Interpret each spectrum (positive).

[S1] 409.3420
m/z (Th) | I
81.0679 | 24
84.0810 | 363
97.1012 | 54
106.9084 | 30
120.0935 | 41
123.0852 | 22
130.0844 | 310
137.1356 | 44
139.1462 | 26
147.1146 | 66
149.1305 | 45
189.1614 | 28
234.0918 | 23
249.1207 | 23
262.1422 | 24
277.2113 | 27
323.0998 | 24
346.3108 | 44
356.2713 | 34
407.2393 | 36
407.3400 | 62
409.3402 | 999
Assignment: Likely the lipid FA 18:2 amide of lysine (C24H44N2O3, [M+H]+). Confidence 0.75. Elutes at 7.0 min.
Annotated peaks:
84.0810 = C5H10N+
97.1012 = C7H13+
120.0935 = C9H12+•
130.0844 = C6H12NO2+
139.1462 = C10H19+
149.1305 = C11H17+
189.1614 = C14H21+
346.3108 = C23H40NO+ loss of CH5NO2
409.3402 = C24H45N2O3+ precursor

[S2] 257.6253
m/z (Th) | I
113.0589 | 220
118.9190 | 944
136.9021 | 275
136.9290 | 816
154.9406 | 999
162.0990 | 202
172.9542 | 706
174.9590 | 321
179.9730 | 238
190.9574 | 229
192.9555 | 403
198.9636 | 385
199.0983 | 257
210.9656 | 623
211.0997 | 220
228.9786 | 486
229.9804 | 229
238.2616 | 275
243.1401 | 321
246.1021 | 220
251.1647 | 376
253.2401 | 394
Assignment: Likely inorganic or metal-containing ion. A better scan would help confirm this. Confidence 0.76. Elutes at 7.1 min.

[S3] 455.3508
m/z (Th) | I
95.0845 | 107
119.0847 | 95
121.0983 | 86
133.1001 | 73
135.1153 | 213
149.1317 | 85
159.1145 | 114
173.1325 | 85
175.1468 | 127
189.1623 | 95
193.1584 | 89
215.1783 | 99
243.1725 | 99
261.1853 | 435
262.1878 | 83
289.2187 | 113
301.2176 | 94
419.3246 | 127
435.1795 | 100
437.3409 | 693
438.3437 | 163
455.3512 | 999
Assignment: C30H47O3+; most likely C30H46O3 as [M+H]+. No structure assigned. Likely class: Prenol lipids. Confidence 0.74. Elutes at 7.1 min.
Annotated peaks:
95.0845 = C7H11+
119.0847 = C9H11+
133.1001 = C10H13+
135.1153 = C10H15+
149.1317 = C11H17+
159.1145 = C12H15+
173.1325 = C13H17+
175.1468 = C13H19+
189.1623 = C14H21+
193.1584 = C13H21O+
215.1783 = C16H23+
243.1725 = C17H23O+
437.3409 = C30H45O2+ loss of H2O
455.3512 = C30H47O3+ precursor

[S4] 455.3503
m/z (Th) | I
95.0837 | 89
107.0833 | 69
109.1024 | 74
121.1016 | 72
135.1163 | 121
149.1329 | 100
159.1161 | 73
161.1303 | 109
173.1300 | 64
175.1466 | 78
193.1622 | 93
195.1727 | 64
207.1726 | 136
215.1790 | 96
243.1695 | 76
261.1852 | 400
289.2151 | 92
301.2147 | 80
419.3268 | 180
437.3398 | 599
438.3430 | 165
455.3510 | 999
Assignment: C30H47O3+; most likely C30H46O3 as [M+H]+. No structure assigned. Likely class: Prenol lipids. Confidence 0.73. Elutes at 7.1 min.
Annotated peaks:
95.0837 = C7H11+
121.1016 = C9H13+
135.1163 = C10H15+
159.1161 = C12H15+
161.1303 = C12H17+
173.1300 = C13H17+
175.1466 = C13H19+
195.1727 = C13H23O+
207.1726 = C14H23O+
215.1790 = C16H23+
289.2151 = C19H29O2+ loss of C11H18O
301.2147 = C20H29O2+ loss of C10H18O
419.3268 = C30H43O+ loss of 2 H2O
437.3398 = C30H45O2+ loss of H2O
455.3510 = C30H47O3+ precursor

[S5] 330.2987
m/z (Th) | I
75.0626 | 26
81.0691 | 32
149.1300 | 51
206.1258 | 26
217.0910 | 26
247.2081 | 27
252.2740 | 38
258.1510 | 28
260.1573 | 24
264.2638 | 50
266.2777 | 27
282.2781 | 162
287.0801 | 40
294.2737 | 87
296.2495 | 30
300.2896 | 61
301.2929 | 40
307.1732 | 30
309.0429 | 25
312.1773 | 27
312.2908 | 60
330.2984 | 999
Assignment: Composition C19H40NO3+; not identified further. Elutes at 7.1 min.

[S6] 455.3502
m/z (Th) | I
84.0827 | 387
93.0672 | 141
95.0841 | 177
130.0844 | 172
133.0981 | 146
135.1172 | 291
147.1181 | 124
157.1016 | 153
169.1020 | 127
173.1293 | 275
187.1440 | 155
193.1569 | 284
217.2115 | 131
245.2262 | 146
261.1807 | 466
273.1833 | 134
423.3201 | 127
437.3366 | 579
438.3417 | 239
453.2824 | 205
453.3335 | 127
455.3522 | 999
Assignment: Neutral losses: H2O to 437.3366. No confident formula. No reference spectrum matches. Elutes at 7.1 min.

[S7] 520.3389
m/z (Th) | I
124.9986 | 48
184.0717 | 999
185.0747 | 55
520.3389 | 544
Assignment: Likely the lipid LPC 18:2 (C26H50NO7P, [M+H]+). Confidence 0.84. Elutes at 7.1 min.
Annotated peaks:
124.9986 = C2H6O4P+
184.0717 = C5H15NO4P+
520.3389 = C26H51NO7P+ precursor

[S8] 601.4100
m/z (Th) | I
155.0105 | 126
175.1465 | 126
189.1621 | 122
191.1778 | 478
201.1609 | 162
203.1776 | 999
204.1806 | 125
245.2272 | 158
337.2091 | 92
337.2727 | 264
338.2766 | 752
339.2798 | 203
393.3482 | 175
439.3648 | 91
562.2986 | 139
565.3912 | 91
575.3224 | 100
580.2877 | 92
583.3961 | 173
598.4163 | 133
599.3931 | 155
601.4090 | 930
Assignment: Composition C36H57O7+; not identified further. A better scan would help confirm this. Confidence 0.94. Elutes at 7.2 min.
Annotated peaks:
175.1465 = C13H19+
189.1621 = C14H21+
191.1778 = C14H23+
201.1609 = C15H21+
203.1776 = C15H23+
337.2727 = C21H37O3+
393.3482 = C29H45+
583.3961 = C36H55O6+ loss of H2O
601.4090 = C36H57O7+ precursor

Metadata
Sample origin: Mus musculus
MS platform: maXis
Study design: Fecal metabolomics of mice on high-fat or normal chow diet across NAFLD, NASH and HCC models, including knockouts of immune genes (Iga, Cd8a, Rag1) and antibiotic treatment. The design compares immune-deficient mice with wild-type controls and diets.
Treatment: normal chow diet
Extract: ethanol-water (9:1)
Antibiotics: none
Material: feces
Time: 6 months
Genotype: wild type
Method: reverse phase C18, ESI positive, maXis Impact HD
Strain: C57Bl/6
Study: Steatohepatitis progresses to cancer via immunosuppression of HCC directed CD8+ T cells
